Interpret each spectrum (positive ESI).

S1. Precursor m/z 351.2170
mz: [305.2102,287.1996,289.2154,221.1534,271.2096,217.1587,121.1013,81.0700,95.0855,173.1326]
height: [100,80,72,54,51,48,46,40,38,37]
ann: ["C19H29O3+","C19H27O2+","C19H29O2+","C14H21O2+",null,"C15H21O+","C9H13+","C6H9+","C7H11+","C13H17+"]
Assignment: C20H31O5+; most likely C20H30O5 as [M+H]+. No structure assigned. This scan alone may not settle the call. tR 4.2 min.

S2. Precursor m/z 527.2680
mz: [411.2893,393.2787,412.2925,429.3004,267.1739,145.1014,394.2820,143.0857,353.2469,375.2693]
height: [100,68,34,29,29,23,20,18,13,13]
ann: [null,null,null,"C27H41O4+","C19H23O+","C11H13+",null,"C11H11+","C24H33O2+","C24H39OS+"]
Assignment: C27H43O8S+; most likely C27H42O8S as [M+H]+. No structure assigned. tR 4.2 min.

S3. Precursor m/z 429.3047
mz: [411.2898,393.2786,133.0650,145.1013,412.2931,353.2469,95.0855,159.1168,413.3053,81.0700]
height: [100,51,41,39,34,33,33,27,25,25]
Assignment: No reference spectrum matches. Formula: undetermined. Fragments with one fitting formula: 159.1168 C12H15+, 145.1013 C11H13+, 95.0855 C7H11+, 81.0700 C6H9+. tR 4.2 min.

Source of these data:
Species: Mus musculus
MS platform: Q-Exactive
Preparation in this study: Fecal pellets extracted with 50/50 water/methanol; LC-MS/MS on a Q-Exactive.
Sample metadata: material: feces; time: collection 8; latitude and longitude as deposited: 32.84 N, 117.26 W; genotype: LDLR knockout; cage: 1; setting: In chamber; dose: 8 weeks; extract: 50/50 water/methanol; medium: high-fat diet; treatment: intermittent hypoxia (IHH)
Data set: Mouse Fecal Metabolites
Keywords: Mouse, Fecal, Feces
Repository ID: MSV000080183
